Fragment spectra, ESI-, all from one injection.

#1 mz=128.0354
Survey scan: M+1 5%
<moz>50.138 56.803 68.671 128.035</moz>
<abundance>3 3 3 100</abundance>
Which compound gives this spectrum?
Ion formula C5H6NO3-; adduct and structure open. A better scan would help confirm this. RT = 1.2 min Collision energy 57.

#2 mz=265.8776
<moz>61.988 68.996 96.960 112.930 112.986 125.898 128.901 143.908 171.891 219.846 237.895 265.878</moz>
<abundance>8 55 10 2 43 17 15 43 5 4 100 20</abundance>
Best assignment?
Reads as inorganic or metal-containing ion. RT = 1.2 min Collision energy 57.

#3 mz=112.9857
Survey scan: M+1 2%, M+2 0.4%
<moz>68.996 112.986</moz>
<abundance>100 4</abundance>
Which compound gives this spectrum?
[M-H]- of C2HF3O2, probably Trifluoroacetic acid, O=C(O)C(F)(F)F. Likely class: Carboxylic acids and derivatives. A better scan would help confirm this. RT = 1.2 min Collision energy 57.
Chance of each structure for C2HF3O2 [M-H]-: 0.72 Trifluoroacetic acid, O=C(O)C(F)(F)F; 0.28 none of these

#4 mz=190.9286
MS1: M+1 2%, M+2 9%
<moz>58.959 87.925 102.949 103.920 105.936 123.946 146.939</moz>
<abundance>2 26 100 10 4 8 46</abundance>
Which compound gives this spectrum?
Reads as inorganic or metal-containing ion. RT = 1.2 min Collision energy 57.

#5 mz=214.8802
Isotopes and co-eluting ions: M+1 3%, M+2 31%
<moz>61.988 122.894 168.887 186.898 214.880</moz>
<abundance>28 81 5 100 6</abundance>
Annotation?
Reads as inorganic or metal-containing ion. RT = 1.2 min Collision energy 57.

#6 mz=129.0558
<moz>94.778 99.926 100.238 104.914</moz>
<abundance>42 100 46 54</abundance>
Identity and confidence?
Ion formula C6H9O3-; adduct and structure open. A better scan would help confirm this. Much of the strong signal is not assigned to this ion. The spectrum may be mixed. RT = 1.2 min Collision energy 57.

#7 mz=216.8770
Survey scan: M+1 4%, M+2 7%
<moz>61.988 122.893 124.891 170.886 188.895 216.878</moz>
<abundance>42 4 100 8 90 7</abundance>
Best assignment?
Reads as inorganic or metal-containing ion. RT = 1.2 min Collision energy 57.

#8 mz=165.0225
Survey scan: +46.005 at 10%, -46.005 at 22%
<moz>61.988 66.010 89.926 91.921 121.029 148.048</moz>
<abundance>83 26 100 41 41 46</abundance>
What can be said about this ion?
Reads as inorganic or metal-containing ion. A better scan would help confirm this. RT = 1.2 min Collision energy 57.

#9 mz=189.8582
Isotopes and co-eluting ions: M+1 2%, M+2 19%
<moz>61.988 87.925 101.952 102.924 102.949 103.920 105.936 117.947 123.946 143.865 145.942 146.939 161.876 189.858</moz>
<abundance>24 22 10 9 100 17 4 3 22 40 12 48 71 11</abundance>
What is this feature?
Reads as inorganic or metal-containing ion. RT = 1.2 min Collision energy 57.

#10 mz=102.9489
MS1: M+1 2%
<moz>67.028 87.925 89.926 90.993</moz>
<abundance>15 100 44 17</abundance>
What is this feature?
Reads as inorganic or metal-containing ion. RT = 1.3 min Collision energy 57.

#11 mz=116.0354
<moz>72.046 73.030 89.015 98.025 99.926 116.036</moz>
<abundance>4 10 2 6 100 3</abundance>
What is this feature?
Fragments: 98.025 C4H4NO2-, 73.030 C3H5O2-, 72.046 C3H6NO-. Ion formula C4H6NO3-; adduct and structure open. Much of the strong signal is not assigned to this ion. The spectrum may be mixed. RT = 1.2 min Collision energy 57.

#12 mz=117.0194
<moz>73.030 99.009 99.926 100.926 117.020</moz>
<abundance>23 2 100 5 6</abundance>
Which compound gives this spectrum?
Ion formula C4H5O4-; adduct and structure open. The spectrum may be mixed. RT = 1.2 min Collision energy 57.

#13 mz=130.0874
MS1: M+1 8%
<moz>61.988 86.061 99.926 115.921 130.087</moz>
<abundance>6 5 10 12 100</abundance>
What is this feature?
Best ion formula, uncertain: C6H12NO2-. RT = 1.2 min Collision energy 57.

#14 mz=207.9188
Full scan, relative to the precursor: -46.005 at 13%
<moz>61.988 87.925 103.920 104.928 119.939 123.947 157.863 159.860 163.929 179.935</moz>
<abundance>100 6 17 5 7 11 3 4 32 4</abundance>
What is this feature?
Reads as inorganic or metal-containing ion. RT = 1.2 min Collision energy 57.

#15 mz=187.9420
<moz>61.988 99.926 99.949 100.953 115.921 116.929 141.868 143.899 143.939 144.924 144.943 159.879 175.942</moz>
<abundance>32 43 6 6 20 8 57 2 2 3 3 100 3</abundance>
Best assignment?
Reads as inorganic or metal-containing ion. The spectrum may be mixed. RT = 1.2 min Collision energy 57.

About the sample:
Source given for the study: Eggerthella lenta
Instrument: Thermo Q Exactive HF hybrid Orbitrap
Run details: sample: R_c_TP4i_2; arg group: R; material: Bacterial culture supernatant; chromatography: HILIC; ACQUITY UPLC BEH Amide (150 x 2.1mm,1.7um); time point: TP4
Study: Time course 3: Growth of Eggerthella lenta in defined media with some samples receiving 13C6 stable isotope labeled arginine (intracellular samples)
